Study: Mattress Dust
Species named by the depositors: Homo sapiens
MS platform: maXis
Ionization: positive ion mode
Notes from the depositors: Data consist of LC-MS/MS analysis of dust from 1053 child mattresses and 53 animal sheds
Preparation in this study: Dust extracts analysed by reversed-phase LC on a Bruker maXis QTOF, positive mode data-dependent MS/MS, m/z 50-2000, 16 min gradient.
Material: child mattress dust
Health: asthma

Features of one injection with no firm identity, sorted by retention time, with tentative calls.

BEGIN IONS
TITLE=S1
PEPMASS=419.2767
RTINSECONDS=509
109.0998 1
127.0361 1 C4H8NaO3+
133.0849 1
142.0607 1
155.0681 2 C6H12NaO3+
171.0643 1
199.0982 1 C10H15O4+
293.1354 4 C14H22NaO5+
294.1389 1
297.2783 10 C19H37O2+
298.2812 6
299.2865 2
333.1673 1 C17H26NaO5+ loss of C6H14
347.1762 1
399.2485 1
416.3726 1
417.3812 1
419.2756 100 C23H40NaO5+ (precursor)
END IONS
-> Best ion formula, uncertain: C23H40NaO5+. This ion alone may not settle the call. Confidence 0.63.

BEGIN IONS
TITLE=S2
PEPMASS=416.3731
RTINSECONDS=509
121.0648 6 C8H9O+
165.0920 3
171.0627 2
271.1557 3
293.1374 4
297.2781 100 C19H37O2+
298.2808 25
299.2828 4
333.1679 2
416.3734 7 C24H50NO4+ (precursor)
END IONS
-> Best ion formula, uncertain: C24H50NO4+. Confidence 0.75.
Ranked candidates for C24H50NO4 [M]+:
- CCCCCCCCCCCCCCCCC(=O)OCC[N+](C)(CCO)CCO (in silico) 11%
- not listed 89%

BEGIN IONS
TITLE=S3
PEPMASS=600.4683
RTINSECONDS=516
99.1177 4 C7H15+
113.1331 9 C8H17+
117.0919 11 C6H13O2+
127.1483 7 C9H19+
131.0715 5 C6H11O3+
133.0859 100 C6H13O3+
134.0895 5
135.1008 3
151.0979 4
161.1172 5 C8H17O3+
169.1961 31 C12H25+
175.0970 4 C8H15O4+
177.1118 62
178.1151 10
195.1238 6 C8H19O5+
213.2208 18 C14H29O+
214.2214 6
221.1384 22 C10H21O5+
257.2475 21 C16H33O2+
258.2501 6
265.1659 7 C12H25O6+
283.1718 6
301.2723 17 C18H37O3+
302.2723 6 C17H36NO3+
309.1843 6
327.1998 6 C14H31O8+
345.3010 4
372.2313 4
415.2541 18 C18H39O10+
416.2612 5
539.4195 6 C28H59O9+ loss of C2H7NO
583.4426 35 C30H63O10+ loss of NH3
584.4420 11 C29H62NO10+ loss of CH4
600.4683 20 C30H66NO10+ (precursor)
END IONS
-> [M+NH4]+ of C30H62O10; a weak lead is Polidocanol, CCCCCCCCCCCCOCCOCCOCCOCCOCCOCCOCCOCCOCCO or something close to it. Likely class: Organooxygen compounds. Confidence 0.58.
Ranked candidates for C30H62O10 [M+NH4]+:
- Polidocanol, CCCCCCCCCCCCOCCOCCOCCOCCOCCOCCOCCOCCOCCO 58%
- not listed 42%

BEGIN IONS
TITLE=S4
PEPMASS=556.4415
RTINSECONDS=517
97.0984 4
111.1171 6 C8H15+
113.1333 4
117.0918 6 C6H13O2+
127.1497 4 C9H19+
133.0862 100 C6H13O3+
134.0881 12
135.1017 4 C6H15O3+
169.1943 18 C12H25+
170.1968 6
177.1117 90
178.1142 9
213.2192 31 C14H29O+
221.1370 20 C10H21O5+
222.1400 5
239.1463 9 C10H23O6+
257.2451 29 C16H33O2+
258.2510 9
265.1598 5
283.1834 10
301.2715 15 C18H37O3+
309.1917 4
327.2020 6 C14H31O8+
328.1991 4 C13H30NO8+
371.2264 34 C16H35O9+
372.2318 9
451.3640 5 C24H51O7+
495.3797 7
539.4131 32 C28H59O9+ loss of NH3
540.4171 13
541.4153 4
554.3601 4
556.4408 11 C28H62NO9+ (precursor)
END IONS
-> [M+NH4]+ of C28H58O9; a weak lead is Octaethylene glycol monododecyl ether, CCCCCCCCCCCCOCCOCCOCCOCCOCCOCCOCCOCCO or something close to it. Likely class: Organooxygen compounds. Confidence 0.60.
Ranked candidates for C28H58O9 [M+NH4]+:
- Octaethylene glycol monododecyl ether, CCCCCCCCCCCCOCCOCCOCCOCCOCCOCCOCCOCCO 60%
- not listed 40%

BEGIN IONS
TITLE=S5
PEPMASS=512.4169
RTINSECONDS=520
89.0613 4 C4H9O2+
113.1322 4 C8H17+
117.0898 7 C6H13O2+
133.0861 100 C6H13O3+
134.0898 8
135.1009 4 C6H15O3+
151.0938 4
169.1954 16 C12H25+
170.2016 4
175.0950 4
177.1118 68
178.1160 6
195.1210 10 C8H19O5+
213.2202 16 C14H29O+
214.2255 5
221.1393 7 C10H21O5+
222.1430 4
239.1473 9 C10H23O6+
257.2458 14 C16H33O2+
258.2518 4
265.1637 3
283.1741 9 C12H27O7+
301.2726 10
302.2719 4
327.2022 21 C14H31O8+
328.2003 5
495.3879 16 C26H55O8+ loss of NH3
496.3905 7
END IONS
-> [M+NH4]+ of C26H54O8; a weak lead is Dodecylheptaglycol, CCCCCCCCCCCCOCCOCCOCCOCCOCCOCCOCCO or something close to it. Likely class: Organooxygen compounds. Confidence 0.64.
Ranked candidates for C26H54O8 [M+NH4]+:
- Dodecylheptaglycol, CCCCCCCCCCCCOCCOCCOCCOCCOCCOCCOCCO 64%
- not listed 36%

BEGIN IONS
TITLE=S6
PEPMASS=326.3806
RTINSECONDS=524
184.2058 3 C12H26N+
186.2223 35 C12H28N+
187.2243 3
326.3800 100 C22H48N+ (precursor)
END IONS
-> [M]+ of C22H48N; a weak lead is Didecyl-dimethylammonium, CCCCCCCCCC[N+](C)(C)CCCCCCCCCC or something close to it. Likely class: Organonitrogen compounds. A better scan would help confirm this. Confidence 0.66.
Ranked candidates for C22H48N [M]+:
- Didecyl-dimethylammonium, CCCCCCCCCC[N+](C)(C)CCCCCCCCCC 66%
- not listed 34%

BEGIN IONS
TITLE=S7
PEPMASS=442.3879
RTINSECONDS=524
309.2784 100 C20H37O2+
310.2826 32
323.2953 8 C21H39O2+
385.2974 8
442.3913 12 C26H52NO4+ (precursor)
END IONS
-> Best ion formula, uncertain: C26H52NO4+. A better scan would help confirm this. Confidence 0.87.

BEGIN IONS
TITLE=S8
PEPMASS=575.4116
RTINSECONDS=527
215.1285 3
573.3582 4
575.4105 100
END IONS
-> Ion formula C29H60NaO9+; adduct and structure open. This ion alone may not settle the call.

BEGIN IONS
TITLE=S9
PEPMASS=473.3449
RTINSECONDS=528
311.2928 25 C20H39O2+
312.2981 7
473.3441 100 C24H50NaO7+ (precursor)
END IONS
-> Ion C24H50NaO7+, likely [M+Na]+ of C24H50O7; structure open. Likely class: Organooxygen compounds. This ion alone may not settle the call. Confidence 0.90.

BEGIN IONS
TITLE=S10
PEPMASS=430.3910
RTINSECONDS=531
311.2961 100 C20H39O2+
312.2979 26
313.3005 3
430.3886 10 C25H52NO4+ (precursor)
END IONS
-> [M]+ of C25H52NO4; a weak lead is bis(2-hydroxyethyl)-methyl-(2-octadecanoyloxyethyl)azanium, CCCCCCCCCCCCCCCCCC(=O)OCC[N+](C)(CCO)CCO or something close to it. Confidence 0.62.
Ranked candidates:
- bis(2-hydroxyethyl)-methyl-(2-octadecanoyloxyethyl)azanium, CCCCCCCCCCCCCCCCCC(=O)OCC[N+](C)(CCO)CCO as [M]+ 62%
- 2-(2-prop-2-enoxyethoxy)ethyl octadecanoate, C=CCOCCOCCOC(=O)CCCCCCCCCCCCCCCCC as [M+NH4]+ 4%
- 2-[2-[2-(methylamino)ethoxy]ethoxy]ethyl octadecanoate, CCCCCCCCCCCCCCCCCC(=O)OCCOCCOCCNC as [M+H]+ 3%
- not listed 31%

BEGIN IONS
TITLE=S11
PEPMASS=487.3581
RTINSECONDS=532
311.2947 13 C20H39O2+
430.3899 6
487.3587 100 C25H52NaO7+ (precursor)
END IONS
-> Ion C25H52NaO7+, likely [M+Na]+ of C25H52O7; structure open. This ion alone may not settle the call. Confidence 0.73.

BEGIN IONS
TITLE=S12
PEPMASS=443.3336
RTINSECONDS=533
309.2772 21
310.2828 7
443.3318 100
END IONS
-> Ion C23H48NaO6+, likely [M+Na]+ of C23H48O6; structure open. Likely class: Organooxygen compounds. This ion alone may not settle the call. Confidence 0.81.

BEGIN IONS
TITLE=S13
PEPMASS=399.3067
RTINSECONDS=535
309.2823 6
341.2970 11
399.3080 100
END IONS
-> Best ion formula, uncertain: C21H44NaO5+. This ion alone may not settle the call.

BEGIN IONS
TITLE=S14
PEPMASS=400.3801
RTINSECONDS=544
311.2956 100 C20H39O2+ loss of C4H11NO
312.2978 18
313.2997 3
341.3039 2
400.3786 15 C24H50NO3+ (precursor)
END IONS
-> [M]+ of C24H50NO3; a weak lead is 2-hydroxyethyl-dimethyl-(2-octadecanoyloxyethyl)azanium, CCCCCCCCCCCCCCCCCC(=O)OCC[N+](C)(C)CCO or something close to it. Confidence 0.59.
Ranked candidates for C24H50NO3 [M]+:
- 2-hydroxyethyl-dimethyl-(2-octadecanoyloxyethyl)azanium, CCCCCCCCCCCCCCCCCC(=O)OCC[N+](C)(C)CCO 59%
- not listed 41%

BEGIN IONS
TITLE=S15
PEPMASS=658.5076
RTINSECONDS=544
133.0844 100 C6H13O3+
144.0774 33
166.0932 48
177.1110 63
655.8892 44
END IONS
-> [M+NH4]+ of C33H68O11; a weak lead is C13-Alcohol-10-ethoxylate, CCCCCCCCCCCCCOCCOCCOCCOCCOCCOCCOCCOCCOCCOCCO or something close to it. Confidence 0.51.
Ranked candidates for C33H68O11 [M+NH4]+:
- C13-Alcohol-10-ethoxylate, CCCCCCCCCCCCCOCCOCCOCCOCCOCCOCCOCCOCCOCCOCCO 35%
- CCCCCCCOCCOCCOCCOCCOCC(O)COCCOCCOCCOCCOCCCCCCC 3%
- not listed 62%

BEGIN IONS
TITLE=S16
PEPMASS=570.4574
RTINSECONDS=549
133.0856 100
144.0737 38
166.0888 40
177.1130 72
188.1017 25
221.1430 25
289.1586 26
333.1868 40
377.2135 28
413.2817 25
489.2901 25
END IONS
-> Ion formula C29H64NO9+; adduct and structure open. A better scan would help confirm this.
